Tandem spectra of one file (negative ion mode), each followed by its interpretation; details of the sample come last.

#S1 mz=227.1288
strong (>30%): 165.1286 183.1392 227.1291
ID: Tentatively the lipid FA 12:2;O2 (C12H20O4, [M-H]-).
Peaks: 227.1291 C12H19O4- (precursor) | 183.1392 C11H19O2- loss of CO2 | 165.1286 C11H17O- loss of CH2O3

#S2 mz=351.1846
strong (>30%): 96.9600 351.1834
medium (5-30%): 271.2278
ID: Ion C16H31O6S-, likely [M-H]- of C16H32O6S; structure open.
Peaks: 351.1834 C16H31O6S- (precursor) | 271.2278 C16H31O3- loss of SO3 | 96.9600 HO4S-
Candidates for C16H32O6S [M-H]-, with the chance of each: 2-sulfooxyhexadecanoic acid, CCCCCCCCCCCCCCC(OS(=O)(=O)O)C(=O)O (25%) | O=C(O)CCCCCCCCCCCCCCCOS(=O)(=O)O (in silico) (4%) | other (71%)

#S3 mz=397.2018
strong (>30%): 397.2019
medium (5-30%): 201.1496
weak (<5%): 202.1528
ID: Best ion formula, uncertain: C24H29O5-.
Peaks: 397.2019 C24H29O5- (precursor) | 201.1496 C11H21O3-

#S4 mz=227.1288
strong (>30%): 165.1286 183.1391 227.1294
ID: Tentatively the lipid FA 12:2;O2 (C12H20O4, [M-H]-).
Peaks: 227.1294 C12H19O4- (precursor) | 183.1391 C11H19O2- loss of CO2 | 165.1286 C11H17O- loss of CH2O3

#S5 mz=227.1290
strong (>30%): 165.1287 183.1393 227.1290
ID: Tentatively the lipid FA 12:2;O2 (C12H20O4, [M-H]-).
Peaks: 227.1290 C12H19O4- (precursor) | 183.1393 C11H19O2- loss of CO2 | 165.1287 C11H17O- loss of CH2O3

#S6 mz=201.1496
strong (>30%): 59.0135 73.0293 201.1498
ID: Ion C11H21O3-, likely [M-H]- of C11H22O3; structure open.
Peaks: 201.1498 C11H21O3- (precursor) | 73.0293 C3H5O2- | 59.0135 C2H3O2-

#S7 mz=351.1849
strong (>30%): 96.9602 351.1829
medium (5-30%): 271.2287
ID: Ion C16H31O6S-, likely [M-H]- of C16H32O6S; structure open.
Peaks: 351.1829 C16H31O6S- (precursor) | 271.2287 C16H31O3- loss of SO3 | 96.9602 HO4S-
Candidates for C16H32O6S [M-H]-, with the chance of each: 2-sulfooxyhexadecanoic acid, CCCCCCCCCCCCCCC(OS(=O)(=O)O)C(=O)O (25%) | O=C(O)CCCCCCCCCCCCCCCOS(=O)(=O)O (in silico) (4%) | other (71%)

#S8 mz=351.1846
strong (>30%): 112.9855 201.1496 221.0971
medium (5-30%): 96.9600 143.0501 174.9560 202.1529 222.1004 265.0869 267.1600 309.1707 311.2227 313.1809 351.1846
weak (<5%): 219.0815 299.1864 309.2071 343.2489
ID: The ion is C16H31O6S-. This scan alone may not settle the call. Some main peaks are unassigned, so the spectrum may be mixed.
